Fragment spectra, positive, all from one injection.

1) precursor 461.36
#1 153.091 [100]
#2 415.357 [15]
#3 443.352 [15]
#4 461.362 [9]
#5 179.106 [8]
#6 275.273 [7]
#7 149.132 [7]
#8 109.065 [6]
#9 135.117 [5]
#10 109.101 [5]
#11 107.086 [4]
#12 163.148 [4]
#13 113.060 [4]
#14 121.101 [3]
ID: Small ions: 149.132 C11H17+, 135.117 C10H15+, 109.101 C8H13+, 109.065 C7H9O+. Eluted at 334 s.

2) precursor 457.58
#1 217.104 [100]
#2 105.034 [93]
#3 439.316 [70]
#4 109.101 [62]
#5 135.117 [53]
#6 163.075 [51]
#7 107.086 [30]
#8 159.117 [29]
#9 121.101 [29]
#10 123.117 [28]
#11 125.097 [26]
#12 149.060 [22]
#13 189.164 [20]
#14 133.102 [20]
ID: Small ions: 159.117 C12H15+, 135.117 C10H15+, 133.102 C10H13+, 125.097 C8H13O+, 123.117 C9H15+, 109.101 C8H13+, 107.086 C8H11+. Eluted at 329 s.

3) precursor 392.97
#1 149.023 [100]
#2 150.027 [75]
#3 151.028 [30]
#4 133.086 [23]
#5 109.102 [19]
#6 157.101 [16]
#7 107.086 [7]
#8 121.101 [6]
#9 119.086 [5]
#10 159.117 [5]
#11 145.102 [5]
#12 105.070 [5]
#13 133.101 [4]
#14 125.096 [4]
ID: Small ions: 157.101 C12H13+, 133.086 C6H13O3+, 109.102 C8H13+, 107.086 C8H11+. Commonly read as 133.086 (polyethylene glycol unit), though other structures fit. Eluted at 328 s.

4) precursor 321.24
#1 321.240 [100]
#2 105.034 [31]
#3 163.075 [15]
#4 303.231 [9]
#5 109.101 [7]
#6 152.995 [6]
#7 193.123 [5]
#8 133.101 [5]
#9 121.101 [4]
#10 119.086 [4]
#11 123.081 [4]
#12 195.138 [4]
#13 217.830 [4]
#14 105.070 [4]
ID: Small ions: 119.086 C9H11+, 109.101 C8H13+, 105.070 C8H9+. Eluted at 331 s.

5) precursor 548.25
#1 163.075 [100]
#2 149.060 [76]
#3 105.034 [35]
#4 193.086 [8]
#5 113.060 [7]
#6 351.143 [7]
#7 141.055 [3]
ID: Small ions: 113.060 C6H9O2+. Eluted at 331 s.

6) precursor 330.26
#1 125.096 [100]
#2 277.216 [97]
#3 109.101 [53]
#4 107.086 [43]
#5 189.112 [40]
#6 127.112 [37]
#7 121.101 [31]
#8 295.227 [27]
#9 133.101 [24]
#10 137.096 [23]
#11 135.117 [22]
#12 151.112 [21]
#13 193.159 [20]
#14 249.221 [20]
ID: Small ions: 127.112 C8H15O+, 125.096 C8H13O+, 109.101 C8H13+, 107.086 C8H11+. Eluted at 330 s.

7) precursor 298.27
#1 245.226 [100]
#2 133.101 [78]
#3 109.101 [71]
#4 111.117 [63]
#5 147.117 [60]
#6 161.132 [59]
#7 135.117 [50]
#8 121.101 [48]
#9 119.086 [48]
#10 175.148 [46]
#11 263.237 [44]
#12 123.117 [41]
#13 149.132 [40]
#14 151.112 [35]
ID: Not annotated. Eluted at 334 s.

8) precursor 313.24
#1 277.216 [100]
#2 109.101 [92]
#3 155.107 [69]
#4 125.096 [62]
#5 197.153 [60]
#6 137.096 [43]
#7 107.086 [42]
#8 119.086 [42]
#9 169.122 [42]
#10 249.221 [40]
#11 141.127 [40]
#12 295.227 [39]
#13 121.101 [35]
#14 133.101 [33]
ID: Small ions: 109.101 C8H13+, 107.086 C8H11+. Eluted at 332 s.

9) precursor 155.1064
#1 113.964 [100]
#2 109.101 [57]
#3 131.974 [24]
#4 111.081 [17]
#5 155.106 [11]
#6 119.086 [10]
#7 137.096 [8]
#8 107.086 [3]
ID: Small ions: 137.096 C9H13O+, 111.081 C7H11O+, 109.101 C8H13+. Eluted at 345 s.

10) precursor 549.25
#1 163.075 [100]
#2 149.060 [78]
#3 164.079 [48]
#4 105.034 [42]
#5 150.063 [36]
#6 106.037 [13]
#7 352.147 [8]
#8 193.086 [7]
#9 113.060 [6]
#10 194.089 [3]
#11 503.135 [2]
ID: C28H38NO10+; most likely C28H34O10 as [M+NH4]+. No structure assigned. What was isolated is the M+1 isotope of that ion. Eluted at 332 s.

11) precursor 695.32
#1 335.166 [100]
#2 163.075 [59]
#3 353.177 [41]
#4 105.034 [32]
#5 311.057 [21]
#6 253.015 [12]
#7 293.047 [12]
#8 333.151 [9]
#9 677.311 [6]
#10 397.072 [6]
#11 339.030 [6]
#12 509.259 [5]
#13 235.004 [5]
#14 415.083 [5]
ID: Unknown. Eluted at 330 s.

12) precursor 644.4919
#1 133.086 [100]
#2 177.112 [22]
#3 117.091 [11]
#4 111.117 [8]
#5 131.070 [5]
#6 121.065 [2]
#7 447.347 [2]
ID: Small ions: 133.086 C6H13O3+, 131.070 C6H11O3+, 117.091 C6H13O2+, 111.117 C8H15+. Commonly read as 133.086 (polyethylene glycol unit), though other structures fit. Eluted at 335 s.

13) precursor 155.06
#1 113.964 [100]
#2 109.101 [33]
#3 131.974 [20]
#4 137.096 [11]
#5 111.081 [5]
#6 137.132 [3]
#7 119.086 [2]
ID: No confident match or formula. Eluted at 328 s.

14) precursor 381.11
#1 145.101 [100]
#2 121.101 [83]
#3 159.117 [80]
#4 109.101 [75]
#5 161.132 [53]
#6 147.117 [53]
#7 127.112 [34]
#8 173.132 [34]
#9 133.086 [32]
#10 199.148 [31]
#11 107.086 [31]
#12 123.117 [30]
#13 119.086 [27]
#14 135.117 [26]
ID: Small ions: 173.132 C13H17+, 161.132 C12H17+, 159.117 C12H15+, 147.117 C11H15+, 145.101 C11H13+, 135.117 C10H15+, 133.086 C6H13O3+, 127.112 C8H15O+, 123.117 C9H15+, 119.086 C9H11+, 109.101 C8H13+, 107.086 C8H11+. Commonly read as 133.086 (polyethylene glycol unit), though other structures fit. Eluted at 333 s.

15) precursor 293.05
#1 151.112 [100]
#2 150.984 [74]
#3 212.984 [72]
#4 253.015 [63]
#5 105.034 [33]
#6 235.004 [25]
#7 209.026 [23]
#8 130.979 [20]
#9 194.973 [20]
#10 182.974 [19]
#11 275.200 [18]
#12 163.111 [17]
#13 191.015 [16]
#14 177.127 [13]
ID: Not annotated. Eluted at 332 s.

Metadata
Instrument: qExactive
Method: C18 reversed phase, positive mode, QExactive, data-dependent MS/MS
Run type: blank
Data set: Fermentation Festival Samples GNPS
Keywords: Fermentation
